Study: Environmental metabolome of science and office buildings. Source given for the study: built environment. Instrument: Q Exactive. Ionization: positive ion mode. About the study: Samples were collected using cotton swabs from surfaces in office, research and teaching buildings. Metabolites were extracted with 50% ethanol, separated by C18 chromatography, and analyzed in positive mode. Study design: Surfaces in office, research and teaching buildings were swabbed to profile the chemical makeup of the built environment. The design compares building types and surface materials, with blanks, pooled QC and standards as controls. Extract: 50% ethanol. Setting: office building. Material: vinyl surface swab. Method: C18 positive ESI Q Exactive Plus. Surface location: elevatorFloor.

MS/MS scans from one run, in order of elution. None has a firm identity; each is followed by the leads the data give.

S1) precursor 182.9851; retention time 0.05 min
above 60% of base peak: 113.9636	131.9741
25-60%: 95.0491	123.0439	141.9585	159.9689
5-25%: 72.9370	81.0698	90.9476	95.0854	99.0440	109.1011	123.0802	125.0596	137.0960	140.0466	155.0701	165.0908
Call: Reads as iron adduct ion (FeC5H7N2O2+). Estimated probability 0.88.

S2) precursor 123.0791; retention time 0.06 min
above 60% of base peak: 82.0525
25-60%: 79.0542 [C6H7+ (loss of C2H4O)]	95.0491 [C6H7O+ (loss of C2H4)]
5-25%: 67.0543 [C5H7+ (loss of C3H4O)]	81.0698 [C6H9+ (loss of C2H2O)]	95.0854 [C7H11+ (loss of CO)]	105.0335	123.0802 [precursor]
below 5%: 83.0558
Call: Ion formula C8H11O+; adduct and structure open. Estimated probability 0.92.

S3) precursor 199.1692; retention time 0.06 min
above 60% of base peak: 69.0699 [C5H9+]	81.0699 [C6H9+]	83.0855 [C6H11+]	95.0490 [C6H7O+]	181.0858
25-60%: 55.0545 [C4H7+]	57.0701 [C4H9+]	71.0492 [C4H7O+]	74.0964	85.0647 [C5H9O+]	93.0698 [C7H9+]	95.0855 [C7H11+]	97.0648 [C6H9O+]	97.1011 [C7H13+]	107.0854 [C8H11+ (loss of C4H12O2)]	139.0388	163.1481 [C12H19+ (loss of 2 H2O)]	199.1665
Call: C12H23O2+; most likely C12H22O2 as [M+H]+. No structure assigned. Estimated probability 0.85.
Ranked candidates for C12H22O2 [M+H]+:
- 5-Dodecanolide, CCCCCCCC1CCCC(=O)O1: 14%
- 3Z-Decenyl acetate, CCCCCCC=CCCOC(C)=O: 4%
- not listed: 82%

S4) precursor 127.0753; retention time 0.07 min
above 60% of base peak: 81.0698 [C6H9+ (loss of CH2O2)]	127.0753 [precursor]
25-60%: 67.0543 [C5H7+ (loss of C2H4O2)]	71.0491 [C4H7O+ (loss of C3H4O)]	81.0335 [C5H5O+ (loss of C2H6O)]	83.0491 [C5H7O+ (loss of C2H4O)]	85.0647 [C5H9O+ (loss of C2H2O)]	99.0440 [C5H7O2+ (loss of C2H4)]	109.0284	109.0649 [C7H9O+ (loss of H2O)]	109.1011
5-25%: 55.0544 [C4H7+ (loss of C3H4O2)]	57.0338 [C3H5O+ (loss of C4H6O)]	57.0701 [C4H9+ (loss of C3H2O2)]	69.0336 [C4H5O+ (loss of C3H6O)]	82.0651	85.0283 [C4H5O2+ (loss of C3H6)]	99.0804 [C6H11O+ (loss of CO)]
Call: C7H11O2+; most likely C7H10O2 as [M+H]+. No structure assigned. Estimated probability 0.81.

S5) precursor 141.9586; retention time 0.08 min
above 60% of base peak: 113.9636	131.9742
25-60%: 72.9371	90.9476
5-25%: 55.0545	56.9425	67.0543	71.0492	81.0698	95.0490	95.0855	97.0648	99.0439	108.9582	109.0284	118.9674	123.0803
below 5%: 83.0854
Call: Reads as inorganic or metal-containing ion. Estimated probability 0.80.

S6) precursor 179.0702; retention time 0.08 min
above 60% of base peak: 105.0335 [C7H5O+ (loss of C3H6O2)]	137.0821	147.0440 [C9H7O2+ (loss of CH4O)]
25-60%: 73.0284 [C3H5O2+]	119.0491 [C8H7O+ (loss of C2H4O2)]	161.0597 [C10H9O2+ (loss of H2O)]	179.0696 [precursor]
5-25%: 55.0182 [C3H3O+]	91.0542 [C7H7+ (loss of C3H4O3)]	95.0603	95.0854 [C7H11+ (loss of C3O3)]	105.0699 [C8H9+ (loss of C2H2O3)]	109.1012	133.0647 [C9H9O+ (loss of CH2O2)]	133.1010	137.0600 [C8H9O2+ (loss of C2H2O)]	151.0755 [C9H11O2+ (loss of CO)]	161.0961
Call: Ion formula C10H11O3+; adduct and structure open. Estimated probability 1.00.

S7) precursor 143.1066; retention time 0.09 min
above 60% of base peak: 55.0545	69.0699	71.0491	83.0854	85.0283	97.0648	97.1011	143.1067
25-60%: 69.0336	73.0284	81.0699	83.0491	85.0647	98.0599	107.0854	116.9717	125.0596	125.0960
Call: Neutral losses: H2O to 125.0960, CH2O2 to 97.1011, C2H6O to 97.0648, C2H4O2 to 83.0854. Small ions: 125.0960 C8H13O+, 98.0599 C5H8NO+, 97.1011 C7H13+, 97.0648 C6H9O+, 85.0647 C5H9O+, 85.0283 C4H5O2+, 83.0854 C6H11+, 83.0491 C5H7O+, 81.0699 C6H9+, 73.0284 C3H5O2+, 71.0491 C4H7O+, 69.0699 C5H9+, 69.0336 C4H5O+, 55.0545 C4H7+. Formula: undetermined. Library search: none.

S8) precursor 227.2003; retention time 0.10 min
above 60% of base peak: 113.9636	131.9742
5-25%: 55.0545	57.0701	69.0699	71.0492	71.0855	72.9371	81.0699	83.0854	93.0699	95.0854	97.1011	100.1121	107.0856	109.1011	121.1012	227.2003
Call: C14H27O2+; most likely C14H26O2 as [M+H]+. No structure assigned. Much of the strong signal is not assigned to this ion.

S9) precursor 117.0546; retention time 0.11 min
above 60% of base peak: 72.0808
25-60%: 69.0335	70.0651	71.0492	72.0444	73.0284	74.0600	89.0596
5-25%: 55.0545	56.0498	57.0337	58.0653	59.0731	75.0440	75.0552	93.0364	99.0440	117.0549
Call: Neutral losses: H2O to 99.0440, CO to 89.0596, C2H2O to 75.0440, CH2O2 to 71.0492. Small ions: 99.0440 C5H7O2+, 89.0596 C4H9O2+, 75.0552 C2H7N2O+, 75.0440 C3H7O2+, 73.0284 C3H5O2+, 72.0444 C3H6NO+, 71.0492 C4H7O+, 69.0335 C4H5O+, 57.0337 C3H5O+, 56.0498 C3H6N+, 55.0545 C4H7+. Formula: undetermined. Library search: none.

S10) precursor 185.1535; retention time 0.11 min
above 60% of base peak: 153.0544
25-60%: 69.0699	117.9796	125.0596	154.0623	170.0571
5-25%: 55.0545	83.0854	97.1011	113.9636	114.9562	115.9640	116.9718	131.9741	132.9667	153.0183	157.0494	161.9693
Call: C11H21O2+; most likely C11H20O2 as [M+H]+. No structure assigned. Much of the strong signal is not assigned to this ion.

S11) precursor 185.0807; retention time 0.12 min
above 60% of base peak: 153.0544 [C8H9O3+ (loss of CH4O)]
25-60%: 69.0699 [C5H9+]	117.9796	125.0596 [C7H9O2+ (loss of C2H4O2)]	154.0624 [C8H10O3+•]	170.0572 [C8H10O4+•]	185.0806 [precursor]
5-25%: 83.0854 [C6H11+]	97.1011 [C7H13+ (loss of C2O4)]	113.9636	114.9561	115.9640	116.9718	131.9742	132.9667	153.0183	157.0493 [C7H9O4+ (loss of C2H4)]	161.9694
Call: C9H13O4+; most likely C9H12O4 as [M+H]+. No structure assigned. Estimated probability 0.73.

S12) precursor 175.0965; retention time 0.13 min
above 60% of base peak: 87.0440 [C4H7O2+ (loss of C4H8O2)]
5-25%: 59.0494 [C3H7O+]	69.0336 [C4H5O+]	73.0284 [C3H5O2+]	82.0525	88.0216	88.0392	91.0544 [C7H7+ (loss of CH8O4)]	101.0598 [C5H9O2+ (loss of C3H6O2)]	105.0699	113.0597 [C6H9O2+ (loss of C2H6O2)]	115.0390 [C5H7O3+ (loss of C3H8O)]	119.0855	130.0323	133.1013	143.0338	147.0438	147.0801
Call: Tentative composition C8H15O4+. Estimated probability 0.78.

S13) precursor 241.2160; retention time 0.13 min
above 60% of base peak: 57.0702 [C4H9+]	69.0700 [C5H9+]	81.0698 [C6H9+]	83.0855 [C6H11+]	95.0855 [C7H11+]	97.1011 [C7H13+]	99.0441 [C5H7O2+]	181.0493
25-60%: 55.0545 [C4H7+]	67.0543 [C5H7+]	71.0857 [C5H11+]	93.0699 [C7H9+]	97.0648 [C6H9O+]	107.0853 [C8H11+]	109.1011 [C8H13+]	121.1011 [C9H13+]	181.0862	241.2156 [precursor]
Call: C15H29O2+; most likely C15H28O2 as [M+H]+. No structure assigned. Estimated probability 0.95.

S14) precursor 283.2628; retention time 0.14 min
above 60% of base peak: 89.0597
25-60%: 57.0701 [C4H9+]	69.0700 [C5H9+]	71.0855 [C5H11+]	81.0697 [C6H9+]	83.0852 [C6H11+]	95.0854 [C7H11+]	97.1011 [C7H13+]	99.0438 [C5H7O2+]	109.1011 [C8H13+]	133.0856
5-25%: 67.0544 [C5H7+]	85.1012 [C6H13+]	93.0700 [C7H9+]	107.0854 [C8H11+]	247.1328	265.1436	283.2627 [precursor]
Call: C18H35O2+; most likely C18H34O2 as [M+H]+. No structure assigned. Estimated probability 0.78.

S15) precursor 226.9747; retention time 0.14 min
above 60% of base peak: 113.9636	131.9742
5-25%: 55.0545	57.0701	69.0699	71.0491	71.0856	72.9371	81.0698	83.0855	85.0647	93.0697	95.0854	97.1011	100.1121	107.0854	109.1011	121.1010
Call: Reads as iron adduct ion (FeC6H7N2O4+). Estimated probability 0.68.

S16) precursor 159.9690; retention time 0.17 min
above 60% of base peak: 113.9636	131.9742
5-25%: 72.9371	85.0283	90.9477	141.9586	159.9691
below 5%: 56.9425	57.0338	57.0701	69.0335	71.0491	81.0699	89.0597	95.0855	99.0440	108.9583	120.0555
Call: Reads as iron adduct ion (FeC3H6NO3+). Estimated probability 0.97.

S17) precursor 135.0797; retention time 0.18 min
above 60% of base peak: 107.0854 [C8H11+ (loss of CO)]	135.0798 [precursor]
25-60%: 79.0541 [C6H7+ (loss of C3H4O)]	93.0447	94.0525	107.0490 [C7H7O+ (loss of C2H4)]
5-25%: 74.0600	88.0393	91.0540 [C7H7+ (loss of C2H4O)]	93.0699 [C7H9+ (loss of C2H2O)]	95.0491	105.0701 [C8H9+ (loss of CH2O)]	108.0888	109.0648 [C7H9O+ (loss of C2H2)]	117.0698 [C9H9+ (loss of H2O)]
below 5%: 72.0444	84.0317	89.0425
Call: Tentative composition C9H11O+. A better scan would help confirm this. Estimated probability 0.86.

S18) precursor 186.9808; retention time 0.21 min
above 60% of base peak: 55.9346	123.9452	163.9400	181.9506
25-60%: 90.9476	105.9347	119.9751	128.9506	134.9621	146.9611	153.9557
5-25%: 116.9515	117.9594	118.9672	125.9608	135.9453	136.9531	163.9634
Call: Reads as inorganic or metal-containing ion. Estimated probability 0.80.

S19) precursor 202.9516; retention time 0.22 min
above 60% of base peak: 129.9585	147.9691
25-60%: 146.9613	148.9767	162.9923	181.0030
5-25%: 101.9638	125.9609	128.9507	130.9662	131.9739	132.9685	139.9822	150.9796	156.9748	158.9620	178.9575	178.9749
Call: Reads as inorganic or metal-containing ion. Estimated probability 0.80.

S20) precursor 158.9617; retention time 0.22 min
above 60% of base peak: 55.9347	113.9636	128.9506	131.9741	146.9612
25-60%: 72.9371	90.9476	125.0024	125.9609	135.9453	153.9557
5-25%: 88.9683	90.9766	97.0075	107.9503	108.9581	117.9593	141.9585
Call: Reads as inorganic or metal-containing ion. Estimated probability 0.80.

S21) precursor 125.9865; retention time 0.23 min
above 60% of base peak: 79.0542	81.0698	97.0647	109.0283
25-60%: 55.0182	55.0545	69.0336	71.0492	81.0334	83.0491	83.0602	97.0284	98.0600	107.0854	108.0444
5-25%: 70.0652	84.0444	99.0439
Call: Reads as inorganic or metal-containing ion. A better scan would help confirm this. Estimated probability 0.68.

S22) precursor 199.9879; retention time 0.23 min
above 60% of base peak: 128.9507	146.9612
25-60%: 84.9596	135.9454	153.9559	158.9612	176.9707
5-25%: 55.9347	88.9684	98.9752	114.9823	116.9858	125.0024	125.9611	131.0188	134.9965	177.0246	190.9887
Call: Reads as iron adduct ion (FeC5H8N2O3+). Estimated probability 0.94.

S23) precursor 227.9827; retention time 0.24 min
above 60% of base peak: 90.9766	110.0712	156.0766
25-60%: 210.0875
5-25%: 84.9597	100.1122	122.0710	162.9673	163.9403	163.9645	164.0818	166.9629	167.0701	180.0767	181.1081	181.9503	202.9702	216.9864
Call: Reads as inorganic or metal-containing ion. A better scan would help confirm this. Estimated probability 0.78.

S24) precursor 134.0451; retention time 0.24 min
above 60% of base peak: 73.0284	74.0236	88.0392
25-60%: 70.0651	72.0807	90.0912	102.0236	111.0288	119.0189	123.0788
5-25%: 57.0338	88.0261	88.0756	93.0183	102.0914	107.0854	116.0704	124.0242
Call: Tentatively Aspartic acid, NC(CC(=O)O)C(=O)O or a related isomer (C4H7NO4, [M+H]+).

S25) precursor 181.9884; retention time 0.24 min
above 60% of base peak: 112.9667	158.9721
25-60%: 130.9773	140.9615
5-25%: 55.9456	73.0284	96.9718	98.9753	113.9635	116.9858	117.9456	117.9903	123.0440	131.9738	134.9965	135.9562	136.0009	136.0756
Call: Reads as inorganic or metal-containing ion. A better scan would help confirm this. Estimated probability 0.78.
